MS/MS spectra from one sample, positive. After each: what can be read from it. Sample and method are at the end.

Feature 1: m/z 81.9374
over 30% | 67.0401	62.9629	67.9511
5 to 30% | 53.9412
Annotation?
Likely inorganic or metal-containing ion. Estimated probability 0.65.

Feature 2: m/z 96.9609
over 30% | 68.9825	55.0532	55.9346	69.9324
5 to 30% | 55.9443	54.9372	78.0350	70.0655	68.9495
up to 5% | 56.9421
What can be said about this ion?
Likely inorganic or metal-containing ion. Estimated probability 0.80.

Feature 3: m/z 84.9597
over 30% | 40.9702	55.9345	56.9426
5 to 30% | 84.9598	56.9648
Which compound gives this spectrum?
Likely inorganic or metal-containing ion. Estimated probability 0.80.

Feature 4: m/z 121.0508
over 30% | 121.0508 [C5H5N4+ (precursor)]	94.0400 [C4H4N3+ (loss of HCN)]
5 to 30% | 60.9869	67.0292 [C3H3N2+ (loss of C2H2N2)]	79.9417	52.0187 [C3H2N+ (loss of C2H3N3)]
Annotation?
Likely Purine, c1ncc2nc[nH]c2n1 (C5H4N4, [M+H]+). Estimated probability 0.80.
Ranked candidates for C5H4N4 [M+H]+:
- Purine, c1ncc2nc[nH]c2n1: 0.80
- 4-aminopyrimidine-5-carbonitrile, N#Cc1cncnc1N: 0.04
- 1H-pyrrolo[2,3-d]imidazol-5-imine, N=C1C=c2[nH]cnc2=N1: 0.03
- none of these: 0.13

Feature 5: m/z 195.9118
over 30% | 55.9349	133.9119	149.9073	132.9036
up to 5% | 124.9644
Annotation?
Likely inorganic or metal-containing ion. Estimated probability 0.80.

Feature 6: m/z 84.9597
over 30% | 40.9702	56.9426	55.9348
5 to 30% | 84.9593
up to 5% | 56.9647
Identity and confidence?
Likely inorganic or metal-containing ion. Estimated probability 0.80.

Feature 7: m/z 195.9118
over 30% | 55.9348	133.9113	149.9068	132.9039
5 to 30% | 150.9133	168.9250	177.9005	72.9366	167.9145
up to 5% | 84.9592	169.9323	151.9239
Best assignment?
Likely inorganic or metal-containing ion. Estimated probability 0.80.

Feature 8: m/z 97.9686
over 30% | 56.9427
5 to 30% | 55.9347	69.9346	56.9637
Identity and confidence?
Likely inorganic or metal-containing ion. Estimated probability 0.80.

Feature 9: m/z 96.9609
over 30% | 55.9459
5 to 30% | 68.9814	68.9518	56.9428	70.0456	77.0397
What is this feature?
Likely inorganic or metal-containing ion. Estimated probability 0.80.

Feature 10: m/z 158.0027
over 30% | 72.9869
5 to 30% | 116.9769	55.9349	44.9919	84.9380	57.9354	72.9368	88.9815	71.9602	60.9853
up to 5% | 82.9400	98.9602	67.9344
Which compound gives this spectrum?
Likely inorganic or metal-containing ion. Estimated probability 0.80.

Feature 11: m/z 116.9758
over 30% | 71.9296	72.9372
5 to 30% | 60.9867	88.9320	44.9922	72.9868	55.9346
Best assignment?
Likely inorganic or metal-containing ion. Estimated probability 0.80.

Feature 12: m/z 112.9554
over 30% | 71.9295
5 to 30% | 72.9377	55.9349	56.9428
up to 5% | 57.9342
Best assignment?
Likely inorganic or metal-containing ion. Estimated probability 0.80.

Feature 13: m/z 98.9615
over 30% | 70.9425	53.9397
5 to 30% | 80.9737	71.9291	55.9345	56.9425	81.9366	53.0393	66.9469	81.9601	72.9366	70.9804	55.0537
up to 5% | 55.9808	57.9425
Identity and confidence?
Likely inorganic or metal-containing ion. Estimated probability 0.80.

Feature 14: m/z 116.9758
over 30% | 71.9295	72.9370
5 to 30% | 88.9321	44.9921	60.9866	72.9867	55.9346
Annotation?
Likely inorganic or metal-containing ion. Estimated probability 0.80.

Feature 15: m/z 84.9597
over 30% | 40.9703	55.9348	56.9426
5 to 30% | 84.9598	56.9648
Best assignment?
Likely inorganic or metal-containing ion. Estimated probability 0.80.

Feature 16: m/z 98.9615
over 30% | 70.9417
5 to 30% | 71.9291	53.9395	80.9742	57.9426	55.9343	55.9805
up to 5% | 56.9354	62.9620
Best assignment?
Likely inorganic or metal-containing ion. Estimated probability 0.80.

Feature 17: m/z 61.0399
over 30% | 44.0135 [CH2NO+ (loss of NH3)]
5 to 30% | 43.9835	61.0399 [CH5N2O+ (precursor)]
What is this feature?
Tentative composition CH5N2O+. Estimated probability 0.51.
Ranked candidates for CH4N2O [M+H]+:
- Urea, NC(N)=O: 0.39
- none of these: 0.61

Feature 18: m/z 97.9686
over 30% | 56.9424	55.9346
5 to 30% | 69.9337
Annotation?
Likely inorganic or metal-containing ion. Estimated probability 0.80.

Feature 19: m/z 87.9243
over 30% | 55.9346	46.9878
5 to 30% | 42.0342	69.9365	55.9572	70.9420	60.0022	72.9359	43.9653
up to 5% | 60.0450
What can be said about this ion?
Likely inorganic or metal-containing ion. Estimated probability 0.80.

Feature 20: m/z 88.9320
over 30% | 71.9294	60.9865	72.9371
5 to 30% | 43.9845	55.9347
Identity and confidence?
Likely inorganic or metal-containing ion. Estimated probability 0.80.

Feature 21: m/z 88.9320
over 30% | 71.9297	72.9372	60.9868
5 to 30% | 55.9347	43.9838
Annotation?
Likely inorganic or metal-containing ion. Estimated probability 0.80.

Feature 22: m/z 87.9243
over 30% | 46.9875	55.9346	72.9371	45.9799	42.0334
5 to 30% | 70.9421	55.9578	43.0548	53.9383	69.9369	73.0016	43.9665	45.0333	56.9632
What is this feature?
Likely inorganic or metal-containing ion. Estimated probability 0.80.

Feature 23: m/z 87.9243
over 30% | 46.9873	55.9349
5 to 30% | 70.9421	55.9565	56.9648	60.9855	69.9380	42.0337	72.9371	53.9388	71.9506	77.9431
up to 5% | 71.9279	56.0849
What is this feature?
Likely inorganic or metal-containing ion. Estimated probability 0.80.

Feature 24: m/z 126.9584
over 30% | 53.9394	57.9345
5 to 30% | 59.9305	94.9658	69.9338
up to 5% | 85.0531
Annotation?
Likely inorganic or metal-containing ion. Estimated probability 0.80.

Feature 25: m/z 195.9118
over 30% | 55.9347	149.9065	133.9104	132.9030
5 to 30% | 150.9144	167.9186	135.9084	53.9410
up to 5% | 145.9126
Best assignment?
Likely inorganic or metal-containing ion. Estimated probability 0.80.

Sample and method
Organism: Homo sapiens
Mass spectrometer: 6545 Q-TOF LC/MS
Dose: 05 uL injection
Title: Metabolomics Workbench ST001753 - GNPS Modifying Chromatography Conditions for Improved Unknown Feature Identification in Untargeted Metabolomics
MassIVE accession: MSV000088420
